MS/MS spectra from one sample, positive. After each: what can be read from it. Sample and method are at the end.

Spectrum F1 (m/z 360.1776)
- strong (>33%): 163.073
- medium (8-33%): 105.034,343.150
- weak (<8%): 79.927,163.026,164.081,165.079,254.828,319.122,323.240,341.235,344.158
Composition C20H26NO5+; not identified further. A better scan would help confirm this. Some main peaks are unassigned, so the spectrum may be mixed. Retention time: 352 s.

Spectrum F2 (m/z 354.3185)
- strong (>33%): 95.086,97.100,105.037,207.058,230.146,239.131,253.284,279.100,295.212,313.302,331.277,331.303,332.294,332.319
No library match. No formula scored well. Small ions: 97.100 C7H13+, 95.086 C7H11+. Retention time: 354 s.

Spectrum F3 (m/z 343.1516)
- strong (>33%): 163.074 [C10H11O2+]
- medium (8-33%): 105.035 [C7H5O+],164.080
- weak (<8%): 106.010,162.979,276.919,295.861,327.076,327.338
Likely Di(propylene glycol) dibenzoate, CC(COCC(C)OC(=O)c1ccccc1)OC(=O)c1ccccc1 or a close isomer (C20H22O5, [M+H]+). Likely class: Benzene and substituted derivatives. A better scan would help confirm this. Confidence 0.79. Retention time: 358 s.
Possible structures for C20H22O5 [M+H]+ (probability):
- Di(propylene glycol) dibenzoate, CC(COCC(C)OC(=O)c1ccccc1)OC(=O)c1ccccc1, p=0.39
- 2-(2-benzoyloxypropoxy)propyl benzoate, CC(COC(=O)c1ccccc1)OCC(C)OC(=O)c1ccccc1, p=0.09
- 3-(3-benzoyloxypropoxy)propyl benzoate, O=C(OCCCOCCCOC(=O)c1ccccc1)c1ccccc1, p=0.08
- 2-(1-benzoyloxypropan-2-yloxy)propyl benzoate, CC(COC(=O)c1ccccc1)OC(C)COC(=O)c1ccccc1, p=0.07
- something else, p=0.37

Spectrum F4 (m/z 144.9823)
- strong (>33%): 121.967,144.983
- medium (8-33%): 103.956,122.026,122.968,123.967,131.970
Reads as chromium adduct ion (CrC2H7NO3+). Confidence 0.86. Retention time: 365 s.

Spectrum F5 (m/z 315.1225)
- strong (>33%): 149.059 [C9H9O2+ (*CCOC(=O)c1ccccc1)]
- medium (8-33%): 105.034 [C7H5O+ benzoyl],150.046,150.064
- weak (<8%): 86.040,93.039,148.997,190.140,197.013,201.023,278.226,313.181
[M+H]+ of C18H18O5, probably Diethylene glycol dibenzoate, O=C(OCCOCCOC(=O)c1ccccc1)c1ccccc1. A better scan would help confirm this. Confidence 0.87. Retention time: 376 s.
Possible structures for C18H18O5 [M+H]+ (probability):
- Diethylene glycol dibenzoate, O=C(OCCOCCOC(=O)c1ccccc1)c1ccccc1, p=0.87
- something else, p=0.13

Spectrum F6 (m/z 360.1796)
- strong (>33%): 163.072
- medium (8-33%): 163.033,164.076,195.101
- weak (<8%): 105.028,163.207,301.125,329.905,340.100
Tentative composition C20H26NO5+. Some main peaks are unassigned, so the spectrum may be mixed. Retention time: 387 s.

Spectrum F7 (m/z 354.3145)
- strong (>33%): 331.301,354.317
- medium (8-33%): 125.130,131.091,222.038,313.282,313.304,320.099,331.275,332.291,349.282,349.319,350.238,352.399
Composition C23H41NNa+; not identified further. Another ion of the same compound would help confirm this. Some main peaks are unassigned, so the spectrum may be mixed. Retention time: 387 s.

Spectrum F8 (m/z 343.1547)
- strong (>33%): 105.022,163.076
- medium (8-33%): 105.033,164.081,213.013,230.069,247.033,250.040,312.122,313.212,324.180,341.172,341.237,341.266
[M+H]+ of C20H22O5, probably Di(propylene glycol) dibenzoate, CC(COCC(C)OC(=O)c1ccccc1)OC(=O)c1ccccc1. Retention time: 391 s.

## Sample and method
MS platform: maXis
Method: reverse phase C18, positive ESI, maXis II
Run type: blank
Data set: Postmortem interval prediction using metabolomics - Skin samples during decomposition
